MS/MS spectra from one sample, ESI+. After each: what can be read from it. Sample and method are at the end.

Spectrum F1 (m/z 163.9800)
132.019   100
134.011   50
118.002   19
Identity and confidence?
Reads as inorganic or metal-containing ion. A better scan would help confirm this. Retention time: 30 s.

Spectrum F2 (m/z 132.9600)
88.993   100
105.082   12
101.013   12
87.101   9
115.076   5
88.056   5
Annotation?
Reads as inorganic or metal-containing ion. A better scan would help confirm this. Retention time: 29 s.

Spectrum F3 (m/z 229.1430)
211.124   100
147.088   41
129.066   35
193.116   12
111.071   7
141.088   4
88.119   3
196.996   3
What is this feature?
Tentative composition C12H21O4+. A better scan would help confirm this. Much of the strong signal is not assigned to this ion. Retention time: 29 s.

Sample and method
Source: Homo sapiens
MS platform: LTQ Orbitrap Velos (Thermo Scientific)
Preparation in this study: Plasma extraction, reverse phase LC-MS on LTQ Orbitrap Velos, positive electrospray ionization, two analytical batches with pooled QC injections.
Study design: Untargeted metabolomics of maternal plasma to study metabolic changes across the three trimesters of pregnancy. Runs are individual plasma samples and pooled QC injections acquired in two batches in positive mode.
This injection: material: maternal plasma
Study: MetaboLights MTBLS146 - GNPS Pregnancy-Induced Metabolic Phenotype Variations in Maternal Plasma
